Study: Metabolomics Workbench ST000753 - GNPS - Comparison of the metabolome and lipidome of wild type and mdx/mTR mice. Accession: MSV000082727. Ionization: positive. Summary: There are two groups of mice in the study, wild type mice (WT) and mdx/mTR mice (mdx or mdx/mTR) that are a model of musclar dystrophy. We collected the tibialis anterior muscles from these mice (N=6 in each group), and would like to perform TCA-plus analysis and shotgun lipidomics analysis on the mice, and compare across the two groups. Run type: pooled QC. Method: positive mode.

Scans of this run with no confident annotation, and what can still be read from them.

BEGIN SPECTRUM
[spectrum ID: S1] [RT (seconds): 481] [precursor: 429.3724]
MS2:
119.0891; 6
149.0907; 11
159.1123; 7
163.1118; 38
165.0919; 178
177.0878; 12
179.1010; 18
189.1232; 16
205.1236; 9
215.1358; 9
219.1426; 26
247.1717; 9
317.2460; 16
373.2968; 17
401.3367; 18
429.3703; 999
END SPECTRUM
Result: Fragments with one fitting formula: 165.0919 C10H13O2+. Formula candidates: C29H49O2+ (35% of fragment height). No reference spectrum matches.

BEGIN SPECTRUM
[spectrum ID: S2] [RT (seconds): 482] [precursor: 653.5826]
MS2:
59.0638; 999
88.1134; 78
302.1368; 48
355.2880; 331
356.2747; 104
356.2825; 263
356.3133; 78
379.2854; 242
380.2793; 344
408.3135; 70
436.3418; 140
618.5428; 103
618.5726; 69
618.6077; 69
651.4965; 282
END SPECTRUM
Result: Tentative composition C39H77N2O5+. This ion alone may not settle the call.

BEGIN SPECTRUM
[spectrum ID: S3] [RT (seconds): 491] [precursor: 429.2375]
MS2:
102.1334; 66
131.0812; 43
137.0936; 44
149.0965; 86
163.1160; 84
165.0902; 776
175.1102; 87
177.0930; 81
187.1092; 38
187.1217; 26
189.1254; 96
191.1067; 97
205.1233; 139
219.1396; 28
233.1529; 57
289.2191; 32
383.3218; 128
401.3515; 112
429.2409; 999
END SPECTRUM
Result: Tentative composition C24H33N2O5+.
Possible structures for C24H32N2O5 [M+H]+ (probability): 0.22 Falipamil, COc1ccc(CCN(C)CCCN2Cc3cc(OC)c(OC)cc3C2=O)cc1OC | 0.78 other
Peaks: 131.0812: C5H11N2O2+ | 149.0965: C10H13O+ | 165.0902: C10H13O2+ | 191.1067: C12H15O2+ | 205.1233: C13H17O2+ | 233.1529: C15H21O2+ | 429.2409: C24H33N2O5+ (precursor)

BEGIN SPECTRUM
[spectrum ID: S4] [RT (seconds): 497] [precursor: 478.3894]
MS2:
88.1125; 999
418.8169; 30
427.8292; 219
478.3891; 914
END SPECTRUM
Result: Fragments with one fitting formula: 88.1125 C5H14N+. Formula candidates: C29H52NO4+ (48% of fragment height). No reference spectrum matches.

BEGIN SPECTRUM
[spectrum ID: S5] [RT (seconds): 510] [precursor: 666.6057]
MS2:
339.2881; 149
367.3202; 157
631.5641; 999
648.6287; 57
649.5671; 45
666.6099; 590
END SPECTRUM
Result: Formula candidates: C41H80NO5+ (75% of fragment height). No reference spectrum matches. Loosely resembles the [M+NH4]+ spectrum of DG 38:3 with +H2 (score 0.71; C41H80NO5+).

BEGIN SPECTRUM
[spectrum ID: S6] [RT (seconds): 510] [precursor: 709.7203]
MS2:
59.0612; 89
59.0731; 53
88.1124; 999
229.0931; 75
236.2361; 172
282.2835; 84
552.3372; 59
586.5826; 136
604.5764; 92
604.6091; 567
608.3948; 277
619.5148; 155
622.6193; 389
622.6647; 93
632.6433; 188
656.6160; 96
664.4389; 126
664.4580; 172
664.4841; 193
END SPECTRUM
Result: Fragments with one fitting formula: 88.1124 C5H14N+, 59.0612 C2H7N2+. No formula scored well. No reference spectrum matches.

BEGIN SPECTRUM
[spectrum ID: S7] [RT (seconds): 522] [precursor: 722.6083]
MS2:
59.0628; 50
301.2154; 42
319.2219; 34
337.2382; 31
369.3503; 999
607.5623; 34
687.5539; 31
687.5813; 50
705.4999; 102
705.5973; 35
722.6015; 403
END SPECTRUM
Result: Likely the lipid CE 20:4;O2 (C47H76O4, [M+NH4]+).
Peaks: 301.2154: C20H29O2+ | 369.3503: C27H45+ | 722.6015: C47H80NO4+ (precursor)

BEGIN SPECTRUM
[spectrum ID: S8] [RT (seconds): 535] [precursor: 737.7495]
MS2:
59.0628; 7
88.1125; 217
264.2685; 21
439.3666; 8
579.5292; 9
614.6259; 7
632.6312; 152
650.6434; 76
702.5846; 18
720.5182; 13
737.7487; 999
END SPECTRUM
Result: Fragments with one fitting formula: 88.1125 C5H14N+. Formula candidates: C47H97N2O3+ (46% of fragment height). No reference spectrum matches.

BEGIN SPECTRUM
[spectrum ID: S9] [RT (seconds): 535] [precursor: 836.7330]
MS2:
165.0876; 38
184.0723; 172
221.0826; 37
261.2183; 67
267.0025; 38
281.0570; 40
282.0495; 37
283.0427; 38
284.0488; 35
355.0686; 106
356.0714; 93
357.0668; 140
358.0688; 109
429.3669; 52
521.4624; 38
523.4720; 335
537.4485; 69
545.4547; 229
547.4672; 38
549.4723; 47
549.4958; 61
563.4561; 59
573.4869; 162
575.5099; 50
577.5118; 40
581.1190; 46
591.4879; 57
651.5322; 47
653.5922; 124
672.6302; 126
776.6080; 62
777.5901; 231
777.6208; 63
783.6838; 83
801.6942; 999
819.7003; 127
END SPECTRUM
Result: Tentative composition C51H98NO7+.
Peaks: 184.0723: C9H12O4+• | 523.4720: C33H63O4+ | 537.4485: C33H61O5+ | 549.4723: C31H65O7+ | 672.6302: C44H82NO3+ | 783.6838: C51H91O5+ (loss of 2 H2O + NH3) | 801.6942: C51H93O6+ (loss of H2O + NH3)

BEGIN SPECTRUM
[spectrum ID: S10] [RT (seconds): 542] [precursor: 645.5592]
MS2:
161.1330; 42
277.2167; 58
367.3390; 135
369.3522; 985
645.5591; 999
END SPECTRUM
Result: Tentatively the lipid CE 18:4 (C45H72O2, [M+H]+).
Peaks: 161.1330: C12H17+ | 277.2167: C18H29O2+ | 369.3522: C27H45+ | 645.5591: C45H73O2+ (precursor)

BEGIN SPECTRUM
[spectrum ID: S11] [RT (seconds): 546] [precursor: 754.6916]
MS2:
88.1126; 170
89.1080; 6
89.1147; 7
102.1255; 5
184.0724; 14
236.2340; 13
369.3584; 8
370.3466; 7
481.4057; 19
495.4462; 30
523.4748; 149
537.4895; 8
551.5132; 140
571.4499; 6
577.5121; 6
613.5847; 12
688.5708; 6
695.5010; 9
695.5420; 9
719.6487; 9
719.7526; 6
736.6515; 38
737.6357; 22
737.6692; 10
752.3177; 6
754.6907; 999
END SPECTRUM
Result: The ion is C46H92NO6+. Class: Glycerolipids. This scan alone may not settle the call.
Peaks: 523.4748: C33H63O4+ | 537.4895: C34H65O4+ | 737.6692: C46H89O6+ (loss of NH3) | 754.6907: C46H92NO6+ (precursor)

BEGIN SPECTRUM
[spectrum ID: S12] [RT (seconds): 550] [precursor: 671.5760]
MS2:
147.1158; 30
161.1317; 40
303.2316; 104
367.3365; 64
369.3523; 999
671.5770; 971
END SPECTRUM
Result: Likely the lipid CE 20:5 (C47H74O2, [M+H]+).
Peaks: 303.2316: C20H31O2+ | 367.3365: C27H43+ | 369.3523: C27H45+ | 671.5770: C47H75O2+ (precursor)

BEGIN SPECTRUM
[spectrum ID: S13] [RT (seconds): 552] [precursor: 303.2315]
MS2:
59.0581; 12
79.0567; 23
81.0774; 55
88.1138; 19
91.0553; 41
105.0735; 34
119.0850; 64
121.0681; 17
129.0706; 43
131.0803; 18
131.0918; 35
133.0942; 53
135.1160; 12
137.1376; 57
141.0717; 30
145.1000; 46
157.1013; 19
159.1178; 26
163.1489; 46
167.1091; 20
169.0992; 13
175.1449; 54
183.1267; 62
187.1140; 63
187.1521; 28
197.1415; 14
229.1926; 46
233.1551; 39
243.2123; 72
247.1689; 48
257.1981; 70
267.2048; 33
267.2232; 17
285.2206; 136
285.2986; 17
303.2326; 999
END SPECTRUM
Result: The ion is C20H31O2+.

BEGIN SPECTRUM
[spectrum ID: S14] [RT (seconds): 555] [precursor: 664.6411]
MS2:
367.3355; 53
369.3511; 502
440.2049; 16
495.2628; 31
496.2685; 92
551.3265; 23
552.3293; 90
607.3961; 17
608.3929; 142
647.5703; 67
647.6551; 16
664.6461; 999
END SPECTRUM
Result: Formula candidates: C46H82NO+ (30% of fragment height). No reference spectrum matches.

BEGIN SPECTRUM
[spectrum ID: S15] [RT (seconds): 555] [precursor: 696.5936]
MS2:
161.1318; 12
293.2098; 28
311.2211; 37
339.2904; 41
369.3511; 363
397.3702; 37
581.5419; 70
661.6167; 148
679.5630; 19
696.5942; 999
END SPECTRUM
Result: Likely formula C45H74O4 ([M+NH4]+, ion C45H78NO4+).
Peaks: 293.2098: C18H29O3+ | 311.2211: C18H31O4+ | 339.2904: C21H39O3+ | 369.3511: C27H45+ | 397.3702: C28H47N+• | 679.5630: C45H75O4+ (loss of NH3) | 696.5942: C45H78NO4+ (precursor)
